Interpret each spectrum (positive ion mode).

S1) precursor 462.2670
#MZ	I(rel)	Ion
107.0857	11	C8H11+
119.0857	10	C9H11+
126.0221	100	C2H8NO3S+
133.1014	9	C10H13+
145.1013	11	C11H13+
157.1014	10	C12H13+
159.1171	19	C12H15+
161.1329	10	C12H17+
185.1329	14	C14H17+
199.1485	22	C15H19+
208.0642	28	C7H14NO4S+
209.1327	36	C16H17+
211.1484	10	C16H19+
213.1642	19	C16H21+
227.1436	33	C16H19O+
227.1790	17	C17H23+
241.1952	10	C18H25+
319.2423	43	C24H31+
337.2529	78	C24H33O+
409.1832	20
427.1941	13
462.2679	72	C26H40NO4S+ (precursor)
Which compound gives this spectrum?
Tentative composition C26H40NO4S+. Estimated probability 0.64. Retention time: 4.9 min.

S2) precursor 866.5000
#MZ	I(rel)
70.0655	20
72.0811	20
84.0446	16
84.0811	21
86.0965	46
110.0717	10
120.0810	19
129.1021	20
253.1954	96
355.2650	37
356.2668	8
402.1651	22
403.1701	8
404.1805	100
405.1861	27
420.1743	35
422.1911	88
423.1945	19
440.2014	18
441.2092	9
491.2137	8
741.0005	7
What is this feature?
Low-mass fragments fit 129.1021 C6H13N2O+, 120.0810 C8H10N+, 86.0965 C5H12N+, 84.0811 C5H10N+, 84.0446 C4H6NO+, 72.0811 C4H10N+, 70.0655 C4H8N+. Commonly read as 120.0810 (phenylalanine immonium), 86.0965 (leucine or isoleucine immonium), 84.0811 (lysine or pipecolate immonium), though other structures fit. Retention time: 4.9 min.

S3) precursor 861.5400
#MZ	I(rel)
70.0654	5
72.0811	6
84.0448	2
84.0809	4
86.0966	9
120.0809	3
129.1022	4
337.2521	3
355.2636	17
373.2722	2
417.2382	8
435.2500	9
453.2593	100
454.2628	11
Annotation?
Low-mass fragments fit 86.0966 C5H12N+, 72.0811 C4H10N+, 70.0654 C4H8N+. Retention time: 4.9 min.

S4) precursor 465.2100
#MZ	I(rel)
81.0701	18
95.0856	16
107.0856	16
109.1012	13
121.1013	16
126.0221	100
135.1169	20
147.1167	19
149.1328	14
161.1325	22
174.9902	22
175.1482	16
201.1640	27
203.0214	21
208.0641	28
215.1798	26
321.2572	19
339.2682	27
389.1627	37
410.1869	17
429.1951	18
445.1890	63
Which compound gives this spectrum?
Low-mass fragments fit 161.1325 C12H17+, 149.1328 C11H17+, 147.1167 C11H15+, 135.1169 C10H15+, 121.1013 C9H13+, 109.1012 C8H13+, 107.0856 C8H11+, 95.0856 C7H11+, 81.0701 C6H9+. Retention time: 4.9 min.

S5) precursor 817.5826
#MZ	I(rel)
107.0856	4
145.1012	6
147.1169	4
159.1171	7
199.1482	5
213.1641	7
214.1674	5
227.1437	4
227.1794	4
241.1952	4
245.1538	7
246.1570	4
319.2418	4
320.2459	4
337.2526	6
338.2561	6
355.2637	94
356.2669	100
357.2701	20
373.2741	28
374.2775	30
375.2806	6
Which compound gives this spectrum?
Composition C48H81O10+; not identified further. Much of the strong signal is not assigned to this ion. Retention time: 4.9 min.

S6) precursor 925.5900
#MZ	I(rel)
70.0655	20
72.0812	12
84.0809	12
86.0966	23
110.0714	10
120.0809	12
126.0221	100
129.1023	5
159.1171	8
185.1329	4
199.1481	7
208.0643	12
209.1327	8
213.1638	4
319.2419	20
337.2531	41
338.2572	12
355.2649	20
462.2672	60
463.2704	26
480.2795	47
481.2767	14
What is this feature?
Low-mass fragments fit 159.1171 C12H15+, 120.0809 C8H10N+, 110.0714 C5H8N3+, 86.0966 C5H12N+, 84.0809 C5H10N+, 72.0812 C4H10N+, 70.0655 C4H8N+. Commonly read as 86.0966 (leucine or isoleucine immonium), 70.0655 (proline immonium), though other structures fit. Retention time: 4.9 min.

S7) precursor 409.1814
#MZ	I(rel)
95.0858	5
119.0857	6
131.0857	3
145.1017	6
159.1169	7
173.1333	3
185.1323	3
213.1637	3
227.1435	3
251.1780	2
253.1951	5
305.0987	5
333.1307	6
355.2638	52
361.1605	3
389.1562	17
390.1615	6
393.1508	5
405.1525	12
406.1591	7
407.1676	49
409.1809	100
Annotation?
Low-mass fragments fit 173.1333 C13H17+, 159.1169 C12H15+, 145.1017 C11H13+, 131.0857 C10H11+, 119.0857 C9H11+, 95.0858 C7H11+. Retention time: 5.0 min.

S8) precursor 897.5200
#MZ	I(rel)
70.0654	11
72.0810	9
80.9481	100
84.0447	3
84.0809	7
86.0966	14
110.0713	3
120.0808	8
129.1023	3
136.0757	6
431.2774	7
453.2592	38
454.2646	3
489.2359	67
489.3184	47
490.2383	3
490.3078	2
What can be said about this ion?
Low-mass fragments fit 136.0757 C8H10NO+, 120.0808 C8H10N+, 86.0966 C5H12N+, 84.0809 C5H10N+, 72.0810 C4H10N+, 70.0654 C4H8N+. Retention time: 5.0 min.

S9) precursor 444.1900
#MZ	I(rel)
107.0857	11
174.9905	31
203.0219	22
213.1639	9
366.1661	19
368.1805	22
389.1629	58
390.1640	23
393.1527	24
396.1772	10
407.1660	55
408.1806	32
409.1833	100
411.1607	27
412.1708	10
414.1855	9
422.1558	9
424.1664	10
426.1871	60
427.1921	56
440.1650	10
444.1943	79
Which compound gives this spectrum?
Low-mass fragments fit 107.0857 C8H11+. Retention time: 5.0 min.

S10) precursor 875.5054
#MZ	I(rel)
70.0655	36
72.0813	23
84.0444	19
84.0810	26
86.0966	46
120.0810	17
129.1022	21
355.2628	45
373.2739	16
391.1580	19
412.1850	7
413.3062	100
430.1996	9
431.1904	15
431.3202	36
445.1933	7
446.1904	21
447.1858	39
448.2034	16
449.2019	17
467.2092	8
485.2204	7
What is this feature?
Low-mass fragments fit 129.1022 C6H13N2O+, 120.0810 C8H10N+, 86.0966 C5H12N+, 84.0810 C5H10N+, 84.0444 C4H6NO+, 72.0813 C4H10N+, 70.0655 C4H8N+. Commonly read as 120.0810 (phenylalanine immonium), 86.0966 (leucine or isoleucine immonium), 84.0810 (lysine or pipecolate immonium), though other structures fit. Retention time: 5.0 min.

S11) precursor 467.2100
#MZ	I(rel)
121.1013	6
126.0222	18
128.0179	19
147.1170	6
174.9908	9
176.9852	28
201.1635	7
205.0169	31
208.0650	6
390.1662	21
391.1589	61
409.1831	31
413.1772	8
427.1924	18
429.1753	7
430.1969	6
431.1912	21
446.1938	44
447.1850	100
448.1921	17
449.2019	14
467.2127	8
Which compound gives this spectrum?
Low-mass fragments fit 147.1170 C11H15+, 121.1013 C9H13+. Retention time: 5.0 min.

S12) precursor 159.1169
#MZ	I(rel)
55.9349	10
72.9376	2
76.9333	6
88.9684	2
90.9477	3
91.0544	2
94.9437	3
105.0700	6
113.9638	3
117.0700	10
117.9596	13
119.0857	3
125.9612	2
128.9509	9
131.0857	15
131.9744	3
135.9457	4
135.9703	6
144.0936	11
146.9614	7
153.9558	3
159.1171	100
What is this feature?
Composition C12H15+; not identified further. This scan alone may not settle the call. Retention time: 5.0 min.

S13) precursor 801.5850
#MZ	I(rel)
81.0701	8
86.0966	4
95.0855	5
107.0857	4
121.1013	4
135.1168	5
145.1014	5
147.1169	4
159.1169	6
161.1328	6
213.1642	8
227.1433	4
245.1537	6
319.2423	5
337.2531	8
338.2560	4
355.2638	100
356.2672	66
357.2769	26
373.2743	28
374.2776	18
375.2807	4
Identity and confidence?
Low-mass fragments fit 161.1328 C12H17+, 159.1169 C12H15+, 145.1014 C11H13+, 81.0701 C6H9+. Retention time: 5.0 min.

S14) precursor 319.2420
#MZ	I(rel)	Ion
81.0700	2
95.0855	2
109.1014	2
145.1012	2
159.1167	3	C12H15+
195.1165	1
209.1328	50	C16H17+
210.1364	4
211.1482	2	C16H19+
223.1486	7	C17H19+ (loss of C7H12)
237.1643	3	C18H21+ (loss of C6H10)
249.1640	2
263.1796	3	C20H23+ (loss of C4H8)
277.1957	1
319.2423	100	C24H31+ (precursor)
Identity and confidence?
Tentative composition C24H31+. This scan alone may not settle the call. Estimated probability 0.74. Retention time: 5.0 min.

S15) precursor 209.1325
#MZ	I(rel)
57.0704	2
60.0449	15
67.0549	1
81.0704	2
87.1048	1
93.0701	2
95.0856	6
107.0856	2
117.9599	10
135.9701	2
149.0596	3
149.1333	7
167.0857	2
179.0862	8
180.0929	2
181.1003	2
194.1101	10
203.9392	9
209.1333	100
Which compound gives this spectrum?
Tentative composition C16H17+. This scan alone may not settle the call. Retention time: 5.1 min.

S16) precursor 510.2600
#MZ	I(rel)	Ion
70.0655	35	C4H8N+
81.0701	18	C6H9+
86.0966	8	C5H12N+
91.9259	4
95.0858	4	C7H11+
138.0527	10	C5H9NNaO2+
183.7917	4
206.9373	5
254.1148	9
300.1212	26	C15H19NNaO4+
361.7180	5
367.2007	6
383.2261	5
409.1850	5	C22H28NNaO5+•
413.2067	36
445.2025	7
496.4128	5
510.2578	100	C26H37N3NaO6+ (precursor)
Identity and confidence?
C26H37N3NaO6+; most likely C26H37N3O6 as [M+Na]+. No structure assigned. Estimated probability 0.74. Retention time: 5.1 min.

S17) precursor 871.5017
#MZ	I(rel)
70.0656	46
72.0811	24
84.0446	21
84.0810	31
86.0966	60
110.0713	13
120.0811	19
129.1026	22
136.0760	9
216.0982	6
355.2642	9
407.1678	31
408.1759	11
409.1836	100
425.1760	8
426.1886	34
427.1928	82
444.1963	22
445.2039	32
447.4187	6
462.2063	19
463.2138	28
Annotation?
Low-mass fragments fit 136.0760 C8H10NO+, 129.1026 C6H13N2O+, 120.0811 C8H10N+, 110.0713 C5H8N3+, 86.0966 C5H12N+, 84.0810 C5H10N+, 84.0446 C4H6NO+, 72.0811 C4H10N+, 70.0656 C4H8N+. Commonly read as 120.0811 (phenylalanine immonium), 86.0966 (leucine or isoleucine immonium), 84.0810 (lysine or pipecolate immonium), though other structures fit. Retention time: 5.1 min.

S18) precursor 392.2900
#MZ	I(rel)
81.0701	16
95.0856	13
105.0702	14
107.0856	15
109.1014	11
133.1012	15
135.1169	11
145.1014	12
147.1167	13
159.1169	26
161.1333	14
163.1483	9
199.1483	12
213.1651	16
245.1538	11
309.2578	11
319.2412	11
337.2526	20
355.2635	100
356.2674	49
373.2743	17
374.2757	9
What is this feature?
Low-mass fragments fit 163.1483 C12H19+, 161.1333 C12H17+, 159.1169 C12H15+, 147.1167 C11H15+, 145.1014 C11H13+, 135.1169 C10H15+, 133.1012 C10H13+, 109.1014 C8H13+, 107.0856 C8H11+, 105.0702 C8H9+, 95.0856 C7H11+, 81.0701 C6H9+. Retention time: 5.1 min.

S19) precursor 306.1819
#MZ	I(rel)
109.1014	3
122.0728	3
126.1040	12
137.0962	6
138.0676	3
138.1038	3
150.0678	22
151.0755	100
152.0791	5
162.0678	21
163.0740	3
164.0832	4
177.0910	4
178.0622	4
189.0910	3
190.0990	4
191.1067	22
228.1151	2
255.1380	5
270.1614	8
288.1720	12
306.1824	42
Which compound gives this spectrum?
Losses from the precursor: H2O to 288.1720. Candidate ion formulas, none certain: C16H24N3O3+, score 0.69. The first would be C16H23N3O3 as [M+H]+. Assuming C16H24N3O3+: peaks explained: 288.1720 C16H22N3O2+, 270.1614 C16H20N3O+, 191.1067 C12H15O2+, 178.0622 C8H8N3O2+, 151.0755 C9H11O2+, 137.0962 C9H13O+. Retention time: 5.1 min.

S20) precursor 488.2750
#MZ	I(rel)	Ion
69.0701	2
70.0655	19	C4H8N+
80.9480	5
86.0966	100	C5H12N+
116.0707	96	C5H10NO2+
132.1020	2
232.1338	2
410.1867	2
447.2459	4
465.2541	9
Annotation?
C26H38N3O6+; most likely C26H37N3O6 as [M+H]+. No structure assigned. Estimated probability 0.80. Retention time: 5.1 min.
Possible structures for C26H37N3O6 [M+H]+ (probability): CCC(C)C(NC(=O)C(=O)Cc1ccccc1)C(=O)NC(C(=O)N1CCCC1C(=O)O)C(C)CC (in silico) 0.09; CCC(C)C(NC(=O)C(CC(C)C)NC(=O)C(=O)Cc1ccccc1)C(=O)N1CCCC1C(=O)O (in silico) 0.03; none of these 0.88

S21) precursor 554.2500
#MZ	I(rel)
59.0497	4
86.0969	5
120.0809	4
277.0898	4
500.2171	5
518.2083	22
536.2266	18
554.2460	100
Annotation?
Low-mass fragments fit 120.0809 C8H10N+, 86.0969 C5H12N+, 59.0497 C3H7O+. Commonly read as 120.0809 (phenylalanine immonium), 86.0969 (leucine or isoleucine immonium), though other structures fit. Retention time: 5.2 min.

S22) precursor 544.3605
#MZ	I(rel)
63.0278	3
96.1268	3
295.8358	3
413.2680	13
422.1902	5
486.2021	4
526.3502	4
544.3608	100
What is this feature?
[M+Na]+ of C30H51NO6; probably Ile-CA, CCC(C)C(NC(=O)CCC(C)C1CCC2C3C(O)CC4CC(O)CCC4(C)C3CC(O)C12C)C(=O)O or a near isomer. Retention time: 5.2 min.

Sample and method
Source: Mus musculus
Acquired on: Q Exactive
Sample: extract: methanol-water (1:1); material: ileum; method: reverse phase C18, positive ESI, Q Exactive
Dataset: ABX 3D Mouse Plates 1-16
Accession: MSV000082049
